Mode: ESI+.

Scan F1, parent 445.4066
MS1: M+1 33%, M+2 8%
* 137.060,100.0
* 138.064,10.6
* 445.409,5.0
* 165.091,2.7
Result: Best ion formula, uncertain: C30H53O2+. Observed at 9.2 min.
Peak assignments: m/z 137.060 C8H9O2+ | m/z 445.409 C30H53O2+ precursor

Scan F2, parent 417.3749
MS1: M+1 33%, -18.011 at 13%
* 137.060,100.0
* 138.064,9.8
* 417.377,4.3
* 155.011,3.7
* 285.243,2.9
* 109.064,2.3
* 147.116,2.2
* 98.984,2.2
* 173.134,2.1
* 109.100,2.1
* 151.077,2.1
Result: Best ion formula, uncertain: C28H49O2+. This ion alone may not settle the call. Observed at 9.1 min.
Peak assignments: m/z 137.060 C8H9O2+ | m/z 417.377 C28H49O2+ precursor

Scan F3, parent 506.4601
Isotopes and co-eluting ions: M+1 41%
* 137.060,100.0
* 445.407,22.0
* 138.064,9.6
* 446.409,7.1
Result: Tentative formulas, best first: C32H60NO3+ 0.85. Under C32H60NO3+: main product ions: 445.407 C30H53O2+, 137.060 C8H9O2+. Observed at 9.1 min.

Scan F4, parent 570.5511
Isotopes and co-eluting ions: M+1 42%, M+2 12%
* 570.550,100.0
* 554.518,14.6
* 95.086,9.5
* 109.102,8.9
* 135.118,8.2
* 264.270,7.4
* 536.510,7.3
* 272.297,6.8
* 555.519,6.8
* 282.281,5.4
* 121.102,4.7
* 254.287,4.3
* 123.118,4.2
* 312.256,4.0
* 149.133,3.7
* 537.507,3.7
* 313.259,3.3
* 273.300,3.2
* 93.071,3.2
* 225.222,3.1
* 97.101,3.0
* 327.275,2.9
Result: Tentative formulas, best first: C35H72NO4+ 0.57. Under C35H72NO4+: fragment formulas: 554.518 C34H68NO4+, 312.256 C18H34NO3+, 282.281 C18H36NO+, 272.297 C17H38NO+, 264.270 C18H34N+, 225.222 C15H29O+, 149.133 C11H17+, 135.118 C10H15+, 123.118 C9H15+, 121.102 C9H13+, 109.102 C8H13+, 97.101 C7H13+, 95.086 C7H11+, 93.071 C7H9+. Observed at 9.1 min.

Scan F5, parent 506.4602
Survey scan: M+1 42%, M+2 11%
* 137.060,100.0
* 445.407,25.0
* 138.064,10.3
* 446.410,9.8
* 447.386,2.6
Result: Tentative formulas, best first: C32H60NO3+ 0.66. If right, neutral C32H59NO3, [M+H]+. Under C32H60NO3+: fragment formulas: 445.407 C30H53O2+, 137.060 C8H9O2+. Observed at 9.1 min.

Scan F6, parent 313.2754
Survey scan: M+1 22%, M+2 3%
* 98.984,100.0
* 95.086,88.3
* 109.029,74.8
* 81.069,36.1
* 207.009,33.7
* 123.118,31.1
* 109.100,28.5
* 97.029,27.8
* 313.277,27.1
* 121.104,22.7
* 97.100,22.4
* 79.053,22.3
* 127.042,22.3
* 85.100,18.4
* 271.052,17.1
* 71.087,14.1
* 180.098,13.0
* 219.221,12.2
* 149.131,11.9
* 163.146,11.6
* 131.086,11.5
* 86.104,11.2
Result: Best ion formula, uncertain: C19H37O3+. This scan alone may not settle the call. Observed at 9.1 min.

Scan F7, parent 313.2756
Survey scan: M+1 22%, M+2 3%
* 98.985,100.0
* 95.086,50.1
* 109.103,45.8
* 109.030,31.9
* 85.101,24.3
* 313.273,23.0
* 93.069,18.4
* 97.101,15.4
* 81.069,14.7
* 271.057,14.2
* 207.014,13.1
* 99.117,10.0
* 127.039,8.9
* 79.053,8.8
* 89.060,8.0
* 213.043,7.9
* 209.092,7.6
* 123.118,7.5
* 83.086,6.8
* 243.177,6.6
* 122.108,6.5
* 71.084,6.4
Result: Best ion formula, uncertain: C19H37O3+. This scan alone may not settle the call. Observed at 9.1 min.

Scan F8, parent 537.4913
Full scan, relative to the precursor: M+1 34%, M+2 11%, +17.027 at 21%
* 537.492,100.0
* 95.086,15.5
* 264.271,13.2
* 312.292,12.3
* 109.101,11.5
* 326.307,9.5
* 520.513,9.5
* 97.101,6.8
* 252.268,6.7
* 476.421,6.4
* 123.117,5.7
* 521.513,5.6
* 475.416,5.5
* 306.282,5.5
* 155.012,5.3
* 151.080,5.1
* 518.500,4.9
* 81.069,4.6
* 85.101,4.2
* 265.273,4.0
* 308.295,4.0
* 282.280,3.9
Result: Best ion formula, uncertain: C34H65O4+. This scan alone may not settle the call. Observed at 9.1 min.

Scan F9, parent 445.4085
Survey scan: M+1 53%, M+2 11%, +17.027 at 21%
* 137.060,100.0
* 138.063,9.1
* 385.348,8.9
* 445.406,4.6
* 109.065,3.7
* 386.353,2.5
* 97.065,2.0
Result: Best ion formula, uncertain: C30H53O2+. Observed at 9.1 min.
Peak assignments: m/z 137.060 C8H9O2+ | m/z 385.348 C27H45O+ loss of C3H8O | m/z 445.406 C30H53O2+ precursor

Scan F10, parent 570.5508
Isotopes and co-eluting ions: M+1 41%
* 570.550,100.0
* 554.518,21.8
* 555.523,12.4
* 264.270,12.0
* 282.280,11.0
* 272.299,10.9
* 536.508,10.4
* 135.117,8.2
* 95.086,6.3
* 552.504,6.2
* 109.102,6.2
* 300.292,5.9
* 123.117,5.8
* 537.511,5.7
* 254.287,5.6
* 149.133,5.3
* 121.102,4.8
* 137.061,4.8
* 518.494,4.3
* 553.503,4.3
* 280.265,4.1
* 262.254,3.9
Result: Tentative formulas, best first: C35H72NO4+ 0.70. Under C35H72NO4+: assigned ions: 554.518 C34H68NO4+, 536.508 C34H66NO3+, 518.494 C34H64NO2+, 300.292 C18H38NO2+, 282.280 C18H36NO+, 280.265 C18H34NO+, 264.270 C18H34N+, 262.254 C18H32N+, 149.133 C11H17+, 137.061 C8H9O2+, 135.117 C10H15+, 123.117 C9H15+, 121.102 C9H13+, 109.102 C8H13+, 95.086 C7H11+. Observed at 9.1 min.

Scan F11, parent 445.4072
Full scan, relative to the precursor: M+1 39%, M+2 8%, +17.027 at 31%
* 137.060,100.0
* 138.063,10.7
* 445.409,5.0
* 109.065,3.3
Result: Best ion formula, uncertain: C30H53O2+. Observed at 9.1 min.
Peak assignments: m/z 137.060 C8H9O2+ | m/z 445.409 C30H53O2+ precursor

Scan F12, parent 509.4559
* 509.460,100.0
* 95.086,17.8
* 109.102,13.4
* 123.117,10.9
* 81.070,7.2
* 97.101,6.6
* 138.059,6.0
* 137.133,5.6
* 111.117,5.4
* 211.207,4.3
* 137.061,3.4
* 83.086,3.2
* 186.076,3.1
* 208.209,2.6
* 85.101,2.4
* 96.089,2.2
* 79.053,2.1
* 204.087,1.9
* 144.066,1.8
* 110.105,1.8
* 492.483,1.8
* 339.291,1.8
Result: By mass alone: 144.066 C6H10NO3+, 137.133 C10H17+, 123.117 C9H15+, 111.117 C8H15+, 109.102 C8H13+, 97.101 C7H13+, 95.086 C7H11+, 85.101 C6H13+, 83.086 C6H11+, 81.070 C6H9+. The spectrum may be mixed. Observed at 9.2 min.

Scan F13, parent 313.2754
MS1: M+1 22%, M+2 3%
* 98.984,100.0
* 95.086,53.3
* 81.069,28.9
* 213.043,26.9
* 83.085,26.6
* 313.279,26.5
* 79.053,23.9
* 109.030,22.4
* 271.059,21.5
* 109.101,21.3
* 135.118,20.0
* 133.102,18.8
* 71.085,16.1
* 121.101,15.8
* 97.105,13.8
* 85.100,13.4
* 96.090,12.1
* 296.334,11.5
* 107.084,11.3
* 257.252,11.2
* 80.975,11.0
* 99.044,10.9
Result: Best ion formula, uncertain: C19H37O3+. Observed at 9.2 min.

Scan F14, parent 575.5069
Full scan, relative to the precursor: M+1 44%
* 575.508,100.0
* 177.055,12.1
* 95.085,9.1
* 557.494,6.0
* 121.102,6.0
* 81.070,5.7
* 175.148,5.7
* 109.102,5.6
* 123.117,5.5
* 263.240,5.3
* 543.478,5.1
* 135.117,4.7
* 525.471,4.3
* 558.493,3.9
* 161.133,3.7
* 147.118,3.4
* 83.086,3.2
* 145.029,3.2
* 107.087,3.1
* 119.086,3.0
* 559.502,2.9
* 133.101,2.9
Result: Best ion formula, uncertain: C37H67O4+. Observed at 9.1 min.
Peak assignments: m/z 81.070 C6H9+ | m/z 83.086 C6H11+ | m/z 95.085 C7H11+ | m/z 109.102 C8H13+ | m/z 119.086 C9H11+ | m/z 121.102 C9H13+ | m/z 123.117 C9H15+ | m/z 133.101 C10H13+ | m/z 135.117 C10H15+ | m/z 145.029 C9H5O2+ | m/z 147.118 C11H15+ | m/z 161.133 C12H17+ | m/z 175.148 C13H19+ | m/z 177.055 C10H9O3+ | m/z 525.471 C36H61O2+ loss of CH6O2 | m/z 543.478 C36H63O3+ loss of CH4O | m/z 557.494 C37H65O3+ loss of H2O | m/z 575.508 C37H67O4+ precursor

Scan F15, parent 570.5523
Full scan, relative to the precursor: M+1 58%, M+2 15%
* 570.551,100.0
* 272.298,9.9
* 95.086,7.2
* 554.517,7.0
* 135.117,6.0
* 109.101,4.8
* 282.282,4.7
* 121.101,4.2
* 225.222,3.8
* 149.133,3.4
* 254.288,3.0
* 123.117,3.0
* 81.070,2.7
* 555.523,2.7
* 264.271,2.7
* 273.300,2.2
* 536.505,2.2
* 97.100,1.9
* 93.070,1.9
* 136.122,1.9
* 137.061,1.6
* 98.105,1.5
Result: By mass alone: 149.133 C11H17+, 137.061 C8H9O2+, 135.117 C10H15+, 123.117 C9H15+, 121.101 C9H13+, 109.101 C8H13+, 95.086 C7H11+, 93.070 C7H9+, 81.070 C6H9+. Observed at 9.2 min.

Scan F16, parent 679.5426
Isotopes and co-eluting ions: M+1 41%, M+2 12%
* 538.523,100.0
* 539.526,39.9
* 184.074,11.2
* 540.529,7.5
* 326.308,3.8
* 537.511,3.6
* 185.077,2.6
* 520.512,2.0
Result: Reads as inorganic or metal-containing ion. Observed at 9.2 min.

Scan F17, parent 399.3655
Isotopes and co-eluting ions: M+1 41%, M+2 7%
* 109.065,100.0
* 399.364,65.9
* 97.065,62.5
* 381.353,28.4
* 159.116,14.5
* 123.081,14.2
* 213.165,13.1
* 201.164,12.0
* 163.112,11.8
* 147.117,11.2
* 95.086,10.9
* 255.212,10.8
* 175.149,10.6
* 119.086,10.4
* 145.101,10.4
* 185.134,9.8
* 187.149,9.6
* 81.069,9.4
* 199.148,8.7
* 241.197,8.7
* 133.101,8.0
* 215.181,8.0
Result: [M+H]+ of C28H46O; best candidate, uncertain: campest-4-en-3-one, CC(C)C(C)CCC(C)C1CCC2C3CCC4=CC(=O)CCC4(C)C3CCC12C. Observed at 9.2 min.
Candidates for C28H46O [M+H]+, with the chance of each: campest-4-en-3-one, CC(C)C(C)CCC(C)C1CCC2C3CCC4=CC(=O)CCC4(C)C3CCC12C (0.67) | CCC(C)CCCC(C)C1CCC2C3CCC4=CC(=O)CCC4(C)C3CCC12C (0.03) | other (0.30)
Peak assignments: m/z 95.086 C7H11+ | m/z 97.065 C6H9O+ | m/z 109.065 C7H9O+ | m/z 119.086 C9H11+ | m/z 123.081 C8H11O+ | m/z 133.101 C10H13+ | m/z 145.101 C11H13+ | m/z 147.117 C11H15+ | m/z 159.116 C12H15+ | m/z 163.112 C11H15O+ | m/z 175.149 C13H19+ | m/z 185.134 C14H17+ | m/z 187.149 C14H19+ | m/z 199.148 C15H19+ | m/z 201.164 C15H21+ loss of C13H26O | m/z 213.165 C16H21+ loss of C12H26O | m/z 215.181 C16H23+ loss of C12H24O | m/z 241.197 C18H25+ loss of C10H22O | m/z 255.212 C19H27+ loss of C9H20O | m/z 381.353 C28H45+ loss of H2O | m/z 399.364 C28H47O+ precursor

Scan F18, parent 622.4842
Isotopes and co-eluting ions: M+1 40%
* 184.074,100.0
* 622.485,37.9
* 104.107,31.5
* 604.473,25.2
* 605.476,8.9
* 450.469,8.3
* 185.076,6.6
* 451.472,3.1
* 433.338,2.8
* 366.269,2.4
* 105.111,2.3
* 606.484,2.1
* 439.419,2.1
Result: Probably PC O-25:0, C33H68NO7P, as [M+H]+. Observed at 9.2 min.
Peak assignments: m/z 104.107 C5H14NO+ | m/z 184.074 C5H15NO4P+ | m/z 450.469 C30H60NO+ loss of C3H9O6P | m/z 604.473 C33H67NO6P+ loss of H2O | m/z 622.485 C33H69NO7P+ precursor

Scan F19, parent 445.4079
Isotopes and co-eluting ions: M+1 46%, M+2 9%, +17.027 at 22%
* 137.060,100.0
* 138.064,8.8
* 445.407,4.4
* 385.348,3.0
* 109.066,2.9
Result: Best ion formula, uncertain: C30H53O2+. Observed at 9.1 min.
Peak assignments: m/z 137.060 C8H9O2+ | m/z 445.407 C30H53O2+ precursor

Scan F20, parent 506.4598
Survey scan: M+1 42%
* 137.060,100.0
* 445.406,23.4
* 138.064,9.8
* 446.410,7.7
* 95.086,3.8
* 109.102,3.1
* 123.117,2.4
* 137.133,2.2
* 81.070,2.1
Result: Tentative formulas, best first: C32H60NO3+ 0.77. Under C32H60NO3+: fragment formulas: 445.406 C30H53O2+, 137.060 C8H9O2+. Observed at 9.2 min.

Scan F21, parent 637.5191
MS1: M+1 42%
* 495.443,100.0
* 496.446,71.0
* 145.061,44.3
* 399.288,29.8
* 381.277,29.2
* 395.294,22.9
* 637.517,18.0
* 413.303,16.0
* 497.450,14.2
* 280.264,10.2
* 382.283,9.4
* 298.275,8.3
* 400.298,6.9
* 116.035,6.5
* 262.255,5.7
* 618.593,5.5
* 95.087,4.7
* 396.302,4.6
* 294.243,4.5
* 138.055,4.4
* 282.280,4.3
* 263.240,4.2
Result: [M+H-H2O]+ of C37H70N2O7; a weak lead is CC(C)CCCCCCCCCCCC(=O)OC(CCCCCCCCCCCC(C)C)CC(=O)NCC(=O)NC(CO)C(=O)O or something close to it. Observed at 9.1 min.
Candidates for C37H70N2O7 [M+H-H2O]+, with the chance of each: CC(C)CCCCCCCCCCCC(=O)OC(CCCCCCCCCCCC(C)C)CC(=O)NCC(=O)NC(CO)C(=O)O (0.32) | other (0.68)
Peak assignments: m/z 116.035 C4H6NO3+ | m/z 138.055 C7H8NO2+ | m/z 145.061 C5H9N2O3+ | m/z 262.255 C18H32N+ | m/z 280.264 C18H34NO+ | m/z 282.280 C18H36NO+ | m/z 294.243 C18H32NO2+ | m/z 298.275 C18H36NO2+ | m/z 381.277 C21H37N2O4+ | m/z 395.294 C22H39N2O4+ | m/z 399.288 C21H39N2O5+ | m/z 413.303 C22H41N2O5+ | m/z 495.443 C31H59O4+ loss of C6H10N2O2 | m/z 637.517 C37H69N2O6+ precursor

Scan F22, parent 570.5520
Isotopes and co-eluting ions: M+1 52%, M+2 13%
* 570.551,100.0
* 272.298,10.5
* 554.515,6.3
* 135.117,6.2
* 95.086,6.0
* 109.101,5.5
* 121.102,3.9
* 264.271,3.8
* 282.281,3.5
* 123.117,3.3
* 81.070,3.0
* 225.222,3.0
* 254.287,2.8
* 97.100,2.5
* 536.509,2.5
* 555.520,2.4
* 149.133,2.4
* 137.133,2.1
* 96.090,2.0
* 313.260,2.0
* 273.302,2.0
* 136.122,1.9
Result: By mass alone: 149.133 C11H17+, 137.133 C10H17+, 135.117 C10H15+, 123.117 C9H15+, 121.102 C9H13+, 109.101 C8H13+, 95.086 C7H11+, 81.070 C6H9+. Observed at 9.1 min.
